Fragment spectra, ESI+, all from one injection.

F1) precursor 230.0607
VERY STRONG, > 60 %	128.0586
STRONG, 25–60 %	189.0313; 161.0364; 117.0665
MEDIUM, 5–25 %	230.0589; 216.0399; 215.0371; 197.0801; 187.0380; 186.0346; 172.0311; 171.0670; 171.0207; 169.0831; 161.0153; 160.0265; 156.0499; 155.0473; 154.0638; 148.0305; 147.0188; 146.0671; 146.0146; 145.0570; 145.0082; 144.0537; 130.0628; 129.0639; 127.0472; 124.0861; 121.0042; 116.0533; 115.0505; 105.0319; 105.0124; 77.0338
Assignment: No formula scored well. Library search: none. Retention 5.5 min.

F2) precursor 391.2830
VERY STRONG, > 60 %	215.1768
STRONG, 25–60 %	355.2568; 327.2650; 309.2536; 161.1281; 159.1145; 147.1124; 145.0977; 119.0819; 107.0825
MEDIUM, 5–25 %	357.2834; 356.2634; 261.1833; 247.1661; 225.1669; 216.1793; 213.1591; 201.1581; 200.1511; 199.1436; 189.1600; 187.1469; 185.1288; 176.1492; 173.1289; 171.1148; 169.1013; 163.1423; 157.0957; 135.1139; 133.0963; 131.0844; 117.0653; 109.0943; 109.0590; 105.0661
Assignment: Composition C24H39O4+; not identified further. A better scan would help confirm this. Some main peaks are unassigned, so the spectrum may be mixed. Retention 5.7 min.

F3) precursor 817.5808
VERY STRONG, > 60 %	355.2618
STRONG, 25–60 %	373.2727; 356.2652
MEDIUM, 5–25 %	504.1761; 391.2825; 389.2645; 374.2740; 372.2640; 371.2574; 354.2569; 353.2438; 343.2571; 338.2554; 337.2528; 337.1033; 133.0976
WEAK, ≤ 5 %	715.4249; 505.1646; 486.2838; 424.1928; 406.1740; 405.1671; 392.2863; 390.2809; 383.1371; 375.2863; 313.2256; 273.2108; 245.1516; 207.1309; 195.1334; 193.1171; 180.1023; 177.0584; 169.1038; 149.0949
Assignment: Composition C48H81O10+; not identified further. Retention 5.3 min.

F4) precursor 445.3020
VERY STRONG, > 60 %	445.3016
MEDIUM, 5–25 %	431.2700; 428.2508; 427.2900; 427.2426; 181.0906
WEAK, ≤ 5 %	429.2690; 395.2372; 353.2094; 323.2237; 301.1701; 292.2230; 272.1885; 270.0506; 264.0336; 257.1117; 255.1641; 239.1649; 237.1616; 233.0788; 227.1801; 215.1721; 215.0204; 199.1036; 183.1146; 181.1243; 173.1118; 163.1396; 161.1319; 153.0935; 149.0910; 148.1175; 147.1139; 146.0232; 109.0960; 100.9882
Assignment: Precursor loses H2O to 427.2900. No formula scored well. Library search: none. Retention 5.3 min.

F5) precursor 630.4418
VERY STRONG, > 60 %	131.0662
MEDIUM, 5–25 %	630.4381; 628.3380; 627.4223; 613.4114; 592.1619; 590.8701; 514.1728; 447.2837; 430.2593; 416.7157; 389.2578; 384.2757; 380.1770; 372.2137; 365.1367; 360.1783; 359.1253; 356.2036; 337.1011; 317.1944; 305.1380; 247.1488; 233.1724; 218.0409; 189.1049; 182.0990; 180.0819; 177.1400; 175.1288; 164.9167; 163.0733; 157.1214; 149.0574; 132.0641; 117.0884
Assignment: By mass alone: 157.1214 C9H17O2+, 132.0641 C5H10NO3+. No formula scored well. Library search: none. Retention 5.5 min.

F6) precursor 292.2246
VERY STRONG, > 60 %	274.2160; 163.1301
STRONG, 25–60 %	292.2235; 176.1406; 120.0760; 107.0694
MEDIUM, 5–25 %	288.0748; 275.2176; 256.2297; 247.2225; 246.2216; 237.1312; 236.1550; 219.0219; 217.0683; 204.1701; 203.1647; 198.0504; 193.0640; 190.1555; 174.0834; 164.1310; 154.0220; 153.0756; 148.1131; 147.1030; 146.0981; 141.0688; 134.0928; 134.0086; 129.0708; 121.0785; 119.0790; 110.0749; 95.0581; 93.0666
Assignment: Ion formula probably C18H30NO2+. Retention 4.5 min.

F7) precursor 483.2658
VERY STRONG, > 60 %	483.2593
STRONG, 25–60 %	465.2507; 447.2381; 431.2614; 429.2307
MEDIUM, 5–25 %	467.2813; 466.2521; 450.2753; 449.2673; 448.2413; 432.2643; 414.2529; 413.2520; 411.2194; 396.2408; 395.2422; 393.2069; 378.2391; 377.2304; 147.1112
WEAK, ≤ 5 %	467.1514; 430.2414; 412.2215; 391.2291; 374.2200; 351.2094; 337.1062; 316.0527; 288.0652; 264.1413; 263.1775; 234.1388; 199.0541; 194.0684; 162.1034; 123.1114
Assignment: Precursor loses H2O to 465.2507, 3 H2O to 429.2307. No formula scored well. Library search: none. Retention 5.0 min.

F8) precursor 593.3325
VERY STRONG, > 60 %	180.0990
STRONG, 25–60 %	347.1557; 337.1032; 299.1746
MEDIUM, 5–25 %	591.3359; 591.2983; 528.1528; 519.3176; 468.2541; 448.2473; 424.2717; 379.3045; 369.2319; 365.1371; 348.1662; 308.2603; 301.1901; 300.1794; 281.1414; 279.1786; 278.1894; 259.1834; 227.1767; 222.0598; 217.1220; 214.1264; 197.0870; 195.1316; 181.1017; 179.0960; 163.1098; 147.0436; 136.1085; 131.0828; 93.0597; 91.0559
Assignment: Ion formula probably C33H45N4O6+. Likely class: Tetrapyrroles and derivatives. Estimated probability 0.74. Retention 5.5 min.
Peaks:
- 519.3176 C32H43N2O4+ (CH2N2O2 lost)
- 468.2541 C27H36N2O5+•
- 424.2717 C29H34N3+
- 369.2319 C19H33N2O5+
- 348.1662 C21H22N3O2+
- 347.1557 C18H23N2O5+
- 337.1032 C20H17O5+
- 301.1901 C23H25+
- 299.1746 C23H23+
- 281.1414 C9H21N4O6+
- 227.1767 C17H23+
- 195.1316 C7H19N2O4+
- 180.0990 C10H14NO2+
- 163.1098 C11H15O+
Candidates, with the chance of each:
- Urobilinogen, CCC1=C(C)C(Cc2[nH]c(Cc3[nH]c(CC4NC(=O)C(C)=C4CC)c(C)c3CCC(=O)O)c(CCC(=O)O)c2C)NC1=O as [M+H]+ (0.46)
- Cc1cccc(C(C(=O)Nc2c(C)cccc2C)N(CCO)C(=O)C(Cc2ccccc2)NC(=O)OC(C)(C)C)c1O as [M+NH4]+ (0.04)
- none of these (0.50)

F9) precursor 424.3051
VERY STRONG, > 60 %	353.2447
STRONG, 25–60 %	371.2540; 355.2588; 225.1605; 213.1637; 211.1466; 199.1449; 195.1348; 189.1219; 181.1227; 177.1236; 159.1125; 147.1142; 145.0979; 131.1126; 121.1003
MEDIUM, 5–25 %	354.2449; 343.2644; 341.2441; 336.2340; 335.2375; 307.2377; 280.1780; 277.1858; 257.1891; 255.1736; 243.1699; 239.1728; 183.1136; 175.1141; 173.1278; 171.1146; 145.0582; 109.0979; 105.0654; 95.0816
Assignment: Ion C24H42NO5+, likely [M+NH4]+ of C24H38O5; structure open. Retention 5.4 min.

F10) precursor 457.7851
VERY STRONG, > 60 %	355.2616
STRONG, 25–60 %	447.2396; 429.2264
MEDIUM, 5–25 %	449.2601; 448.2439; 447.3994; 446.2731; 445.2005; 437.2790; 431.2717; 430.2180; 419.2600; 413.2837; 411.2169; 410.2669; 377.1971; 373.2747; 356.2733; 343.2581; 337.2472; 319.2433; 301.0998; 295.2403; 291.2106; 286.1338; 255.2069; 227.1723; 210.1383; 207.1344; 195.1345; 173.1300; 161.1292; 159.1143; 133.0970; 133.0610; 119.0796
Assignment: By mass alone: 119.0796 C4H11N2O2+. No formula scored well. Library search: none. Retention 5.1 min.

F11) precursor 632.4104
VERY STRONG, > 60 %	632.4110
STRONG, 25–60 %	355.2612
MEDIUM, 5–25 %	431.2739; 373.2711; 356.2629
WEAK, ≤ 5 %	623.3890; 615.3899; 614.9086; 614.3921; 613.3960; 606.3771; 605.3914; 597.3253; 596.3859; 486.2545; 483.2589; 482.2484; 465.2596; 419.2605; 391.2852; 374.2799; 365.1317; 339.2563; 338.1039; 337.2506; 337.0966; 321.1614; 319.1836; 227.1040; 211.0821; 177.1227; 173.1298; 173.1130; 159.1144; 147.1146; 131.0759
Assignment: Precursor loses H2O to 614.3921. By mass alone: 159.1144 C12H15+, 147.1146 C11H15+. No formula scored well. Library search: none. Retention 5.1 min.

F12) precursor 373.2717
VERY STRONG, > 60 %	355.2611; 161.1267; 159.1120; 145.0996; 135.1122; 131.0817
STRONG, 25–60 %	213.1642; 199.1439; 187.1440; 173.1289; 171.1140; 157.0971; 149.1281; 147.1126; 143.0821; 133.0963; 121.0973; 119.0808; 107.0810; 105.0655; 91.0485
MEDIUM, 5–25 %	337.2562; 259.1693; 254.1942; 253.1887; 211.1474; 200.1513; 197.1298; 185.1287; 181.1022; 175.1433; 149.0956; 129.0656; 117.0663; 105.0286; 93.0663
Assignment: Composition C24H37O3+; not identified further. Some main peaks are unassigned, so the spectrum may be mixed. Retention 5.0 min.

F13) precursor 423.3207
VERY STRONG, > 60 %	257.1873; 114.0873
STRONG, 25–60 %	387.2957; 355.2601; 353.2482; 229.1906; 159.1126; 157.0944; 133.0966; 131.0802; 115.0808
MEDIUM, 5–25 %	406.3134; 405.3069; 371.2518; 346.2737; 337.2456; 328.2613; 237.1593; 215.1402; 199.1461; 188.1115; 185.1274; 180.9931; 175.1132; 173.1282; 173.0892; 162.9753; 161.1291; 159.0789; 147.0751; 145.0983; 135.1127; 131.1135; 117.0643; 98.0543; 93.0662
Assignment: Precursor loses H2O to 405.3069, 2 H2O to 387.2957. By mass alone: 117.0643 C4H9N2O2+. No formula scored well. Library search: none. Retention 5.3 min.

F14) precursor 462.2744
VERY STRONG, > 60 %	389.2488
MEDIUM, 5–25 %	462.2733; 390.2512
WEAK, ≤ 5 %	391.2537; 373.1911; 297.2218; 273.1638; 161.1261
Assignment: Ion formula probably C21H42NaO9+. The selected precursor is its M+1 isotope peak. Estimated probability 0.71. Retention 4.7 min.

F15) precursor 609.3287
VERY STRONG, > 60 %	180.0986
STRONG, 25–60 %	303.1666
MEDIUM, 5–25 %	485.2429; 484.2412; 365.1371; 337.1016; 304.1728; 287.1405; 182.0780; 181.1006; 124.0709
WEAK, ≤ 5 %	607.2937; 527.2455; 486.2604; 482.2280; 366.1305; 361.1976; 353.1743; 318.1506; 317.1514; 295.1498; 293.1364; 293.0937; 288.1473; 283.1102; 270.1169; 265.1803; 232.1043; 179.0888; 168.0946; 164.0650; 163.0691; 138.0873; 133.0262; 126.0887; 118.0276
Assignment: Ion C33H45N4O7+, likely [M+H]+ of C33H44N4O7; structure open. Likely class: Tetrapyrroles and derivatives. Estimated probability 0.83. Retention 4.8 min.
Peaks:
- 482.2280 C31H32NO4+
- 317.1514 C22H21O2+
- 303.1666 C17H23N2O3+
- 287.1405 C21H19O+
- 180.0986 C8H12N4O+•
Candidates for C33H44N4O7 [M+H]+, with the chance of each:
- CCC1=C(C)C(Cc2[nH]c(Cc3[nH]c(CC4NC(=O)C(C)=C4CCO)c(C)c3CCC(=O)O)c(CCC(=O)O)c2C)NC1=O (0.30)
- CC=C1C(=O)NC(Cc2[nH]c(Cc3[nH]c(=CC4NC(=O)C(C)C4CC)c(=CO)c3CCC(=O)O)c(CCC(=O)O)c2C)C1C (0.04)
- CCC1C(=O)NC(Cc2[nH]c(Cc3[nH]c(C=C4NC(=O)C(C)C4CC)c(C)c3CCC(=O)O)c(CCC(=O)O)c2C)C1=CO (0.04)
- none of these (0.62)

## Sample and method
Sample origin: Mus musculus
Instrument: maXis
Preparation in this study: Feces extracted overnight in 70:30 methanol-water, homogenized; C18 HPLC or UPLC with water-acetonitrile 0.1% formic acid gradient; Bruker maXis qTOF, positive-ion data-dependent MS/MS.
Sample metadata: strain: C57BL/6NHsd; material: feces
Dataset: Letrozole Treated Mice Fecal Metabolome
Accession: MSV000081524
